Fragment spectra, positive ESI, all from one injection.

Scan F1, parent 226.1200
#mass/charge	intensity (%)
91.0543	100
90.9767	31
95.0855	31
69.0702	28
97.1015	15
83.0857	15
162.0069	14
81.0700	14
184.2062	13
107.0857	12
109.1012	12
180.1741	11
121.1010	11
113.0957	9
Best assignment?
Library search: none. No formula scored well. RT = 2.4 min

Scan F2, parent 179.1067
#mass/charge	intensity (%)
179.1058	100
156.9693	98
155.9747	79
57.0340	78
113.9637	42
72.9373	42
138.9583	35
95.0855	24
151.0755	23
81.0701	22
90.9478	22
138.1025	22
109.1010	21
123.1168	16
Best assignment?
C11H15O2+; most likely C11H14O2 as [M+H]+. No structure assigned. RT = 2.4 min

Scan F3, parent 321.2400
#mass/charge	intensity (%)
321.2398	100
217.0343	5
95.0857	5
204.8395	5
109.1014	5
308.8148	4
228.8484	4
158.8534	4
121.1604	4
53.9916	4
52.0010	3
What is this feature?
Likely siloxane background ion. A better scan would help confirm this. RT = 2.4 min

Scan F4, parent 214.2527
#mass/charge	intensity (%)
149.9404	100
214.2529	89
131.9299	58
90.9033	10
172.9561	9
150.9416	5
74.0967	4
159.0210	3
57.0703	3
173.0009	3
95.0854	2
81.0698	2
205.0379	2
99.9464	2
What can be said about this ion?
Ion formula probably C14H32N+. Much of the strong signal is not assigned to this ion. RT = 2.4 min

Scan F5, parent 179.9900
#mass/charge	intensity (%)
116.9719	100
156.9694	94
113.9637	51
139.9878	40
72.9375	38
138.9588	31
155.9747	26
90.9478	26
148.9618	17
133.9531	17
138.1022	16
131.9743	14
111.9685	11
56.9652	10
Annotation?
Likely inorganic or metal-containing ion. RT = 2.4 min

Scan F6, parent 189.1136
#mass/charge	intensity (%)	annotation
189.1137	100	C10H13N4+ precursor
149.0236	33
172.0868	28	C10H10N3+ loss of NH3
165.9863	27
148.0866	23	C8H10N3+ loss of C2H3N
133.1014	7
173.0823	6	C9H9N4+ loss of CH4
149.0830	6	C7H9N4+ loss of C3H4
57.0705	4	C4H9+
107.0604	4	C6H7N2+ loss of C4H6N2
118.0541	4
119.0861	3
147.1167	3
What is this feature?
The ion is C10H13N4+. RT = 2.4 min

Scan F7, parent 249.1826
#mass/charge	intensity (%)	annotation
249.1832	100	C14H26NaO2+ precursor
81.0700	30	C6H9+
95.0857	13	C7H11+
109.1011	10	C8H13+
67.0545	10	C5H7+
84.9596	10
58.0656	8
72.0810	7
226.8997	7
124.0868	7
79.0546	6	C6H7+
69.0669	6
80.9480	6
What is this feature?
C14H26NaO2+; most likely C14H26O2 as [M+Na]+. No structure assigned. This ion alone may not settle the call. RT = 2.5 min

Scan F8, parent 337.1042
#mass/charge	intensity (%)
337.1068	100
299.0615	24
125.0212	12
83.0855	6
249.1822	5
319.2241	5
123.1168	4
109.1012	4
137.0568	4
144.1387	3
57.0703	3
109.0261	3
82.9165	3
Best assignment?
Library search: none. No formula scored well. RT = 2.5 min

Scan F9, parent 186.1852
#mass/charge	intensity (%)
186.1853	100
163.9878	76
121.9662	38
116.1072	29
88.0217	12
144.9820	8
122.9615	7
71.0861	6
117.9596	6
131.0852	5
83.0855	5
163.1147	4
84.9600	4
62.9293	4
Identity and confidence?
The ion is C11H24NO+. A better scan would help confirm this. RT = 2.5 min

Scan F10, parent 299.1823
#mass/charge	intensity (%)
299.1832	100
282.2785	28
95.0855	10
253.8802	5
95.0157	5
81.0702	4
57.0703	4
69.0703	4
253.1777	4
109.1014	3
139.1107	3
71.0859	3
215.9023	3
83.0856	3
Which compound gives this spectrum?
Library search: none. No formula scored well. Mass differences fit CH2O2 to 253.1777. RT = 2.5 min

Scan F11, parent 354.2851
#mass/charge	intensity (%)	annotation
103.0754	100	C5H11O2+
95.0159	23
59.0496	18	C3H7O+
93.0367	18
131.0886	16
117.0730	16
75.0262	11
79.0212	10
77.0055	9
61.0108	9
331.3014	9
87.0442	8	C4H7O2+
313.2913	6
57.0703	5	C4H9+
Annotation?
Ion formula probably C17H40NO6+. RT = 2.5 min

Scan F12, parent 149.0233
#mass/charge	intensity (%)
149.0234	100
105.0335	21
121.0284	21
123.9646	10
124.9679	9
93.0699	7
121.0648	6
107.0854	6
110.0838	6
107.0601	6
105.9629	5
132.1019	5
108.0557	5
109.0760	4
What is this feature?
The ion is C8H5O3+. RT = 2.5 min

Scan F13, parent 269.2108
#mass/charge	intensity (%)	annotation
269.2105	100	C16H29O3+ precursor
228.2323	96
69.0701	70	C5H9+
83.0857	66	C6H11+
251.2005	61	C16H27O2+ loss of H2O
95.0856	59	C7H11+
97.1010	59	C7H13+
57.0704	57	C4H9+
71.0858	50	C5H11+
81.0701	29	C6H9+
109.1009	27	C8H13+
67.0544	22	C5H7+
55.0548	21	C4H7+
121.1014	20	C9H13+
Which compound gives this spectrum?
Ion formula probably C16H29O3+. RT = 2.5 min

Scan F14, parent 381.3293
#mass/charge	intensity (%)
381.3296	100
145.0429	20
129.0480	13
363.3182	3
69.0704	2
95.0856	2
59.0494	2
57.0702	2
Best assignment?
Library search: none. No formula scored well. Mass differences fit H2O to 363.3182. RT = 2.5 min

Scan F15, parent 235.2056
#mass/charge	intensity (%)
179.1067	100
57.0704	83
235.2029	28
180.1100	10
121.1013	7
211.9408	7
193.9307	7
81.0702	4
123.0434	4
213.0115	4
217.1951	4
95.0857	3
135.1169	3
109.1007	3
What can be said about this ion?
Ion formula probably C16H27O+. This ion alone may not settle the call. RT = 2.5 min

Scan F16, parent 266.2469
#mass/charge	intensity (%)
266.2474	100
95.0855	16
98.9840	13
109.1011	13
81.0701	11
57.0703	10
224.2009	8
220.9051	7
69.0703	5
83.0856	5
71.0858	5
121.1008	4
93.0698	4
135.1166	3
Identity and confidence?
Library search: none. No formula scored well. Mass differences fit C3H6 to 224.2009. RT = 2.5 min

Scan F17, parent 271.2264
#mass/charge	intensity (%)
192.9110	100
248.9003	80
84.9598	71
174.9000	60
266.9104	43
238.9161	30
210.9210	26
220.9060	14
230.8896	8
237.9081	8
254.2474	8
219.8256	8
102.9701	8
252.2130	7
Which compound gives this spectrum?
Likely inorganic or metal-containing ion. RT = 2.5 min

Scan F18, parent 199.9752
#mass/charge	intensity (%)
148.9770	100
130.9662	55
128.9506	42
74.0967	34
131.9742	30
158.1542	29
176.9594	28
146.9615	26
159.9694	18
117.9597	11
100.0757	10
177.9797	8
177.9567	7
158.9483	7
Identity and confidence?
Likely inorganic or metal-containing ion. RT = 2.6 min

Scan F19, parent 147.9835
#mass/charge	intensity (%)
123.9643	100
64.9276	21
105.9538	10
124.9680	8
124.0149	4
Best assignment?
Likely inorganic or metal-containing ion. RT = 2.6 min

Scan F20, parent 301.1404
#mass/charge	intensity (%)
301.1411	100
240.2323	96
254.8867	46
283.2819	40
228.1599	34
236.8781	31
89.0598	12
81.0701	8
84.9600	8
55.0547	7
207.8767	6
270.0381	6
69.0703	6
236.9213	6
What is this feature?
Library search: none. No formula scored well. RT = 2.6 min

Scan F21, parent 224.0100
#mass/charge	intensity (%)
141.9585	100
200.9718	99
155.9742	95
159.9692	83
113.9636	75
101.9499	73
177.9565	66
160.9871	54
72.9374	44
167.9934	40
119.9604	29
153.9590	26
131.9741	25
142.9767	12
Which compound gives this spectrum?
Likely inorganic or metal-containing ion. RT = 2.6 min

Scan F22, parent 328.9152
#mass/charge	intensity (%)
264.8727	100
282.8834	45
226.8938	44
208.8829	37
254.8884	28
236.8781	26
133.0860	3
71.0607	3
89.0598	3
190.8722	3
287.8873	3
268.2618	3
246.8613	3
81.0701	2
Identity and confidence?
Likely inorganic or metal-containing ion. RT = 2.7 min

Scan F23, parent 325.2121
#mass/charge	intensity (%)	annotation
325.2118	100	C17H29N2O4+ precursor
293.1850	36	C16H25N2O3+ loss of CH4O
223.1441	31	C12H19N2O2+
295.2013	23	C16H27N2O3+ loss of CH2O
138.1280	16	C9H16N+
83.0856	13	C6H11+
261.0425	7
69.0702	7	C5H9+
84.0807	6	C5H10N+
307.2629	6
97.1013	6	C7H13+
60.0448	6	C2H6NO+
71.0858	6	C5H11+
278.8131	5
Which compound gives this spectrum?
Ion formula probably C17H29N2O4+. RT = 2.7 min

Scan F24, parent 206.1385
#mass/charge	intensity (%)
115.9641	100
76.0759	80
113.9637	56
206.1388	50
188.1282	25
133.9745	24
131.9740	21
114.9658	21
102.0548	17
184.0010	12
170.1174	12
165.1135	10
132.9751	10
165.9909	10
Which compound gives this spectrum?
The ion is C9H20NO4+. Much of the strong signal is not assigned to this ion. RT = 2.7 min

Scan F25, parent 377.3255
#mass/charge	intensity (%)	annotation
89.0598	100
133.0859	43
57.0704	41	C4H9+
195.1236	33	C8H19O5+
71.0859	30	C5H11+
85.1012	20	C6H13+
156.1384	15
248.9009	9
192.9096	5
79.8988	4
78.0683	3
What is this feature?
Tentatively 2-[2-[2-(2-tridecoxyethoxy)ethoxy]ethoxy]ethanol, CCCCCCCCCCCCCOCCOCCOCCOCCO or a related isomer (C21H44O5, [M+H]+). Class: Organooxygen compounds. RT = 2.7 min.
Candidates for C21H44O5 [M+H]+, with the chance of each: 0.35 2-[2-[2-(2-tridecoxyethoxy)ethoxy]ethoxy]ethanol, CCCCCCCCCCCCCOCCOCCOCCOCCO | 0.65 something else

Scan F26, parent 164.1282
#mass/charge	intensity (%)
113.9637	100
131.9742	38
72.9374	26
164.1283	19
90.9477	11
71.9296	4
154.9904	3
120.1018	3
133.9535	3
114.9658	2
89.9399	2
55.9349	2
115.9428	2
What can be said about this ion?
Ion formula probably C7H18NO3+. The call may need more than this one scan. Much of the strong signal is not assigned to this ion. RT = 2.7 min

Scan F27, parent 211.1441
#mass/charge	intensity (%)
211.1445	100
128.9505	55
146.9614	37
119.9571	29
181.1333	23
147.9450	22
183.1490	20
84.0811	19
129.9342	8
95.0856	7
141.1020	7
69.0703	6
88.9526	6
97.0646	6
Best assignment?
Ion formula probably C11H19N2O2+. This ion alone may not settle the call. RT = 2.7 min

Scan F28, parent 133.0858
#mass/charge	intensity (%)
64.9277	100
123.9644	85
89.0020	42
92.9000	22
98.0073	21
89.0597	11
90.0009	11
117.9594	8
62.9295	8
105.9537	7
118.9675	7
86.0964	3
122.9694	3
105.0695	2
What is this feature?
Ion formula probably C6H13O3+. May be an in-source fragment. Much of the strong signal is not assigned to this ion. RT = 2.8 min

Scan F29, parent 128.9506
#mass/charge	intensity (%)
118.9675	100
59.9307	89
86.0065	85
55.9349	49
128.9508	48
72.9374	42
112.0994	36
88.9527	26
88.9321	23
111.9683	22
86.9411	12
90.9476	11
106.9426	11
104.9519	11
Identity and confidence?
Likely inorganic or metal-containing ion. RT = 2.8 min

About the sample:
Acquired on: Q Exactive
Run type: blank
Title: ABX 3D Mouse Plates 22-28
Tags: 3DMouse
Accession: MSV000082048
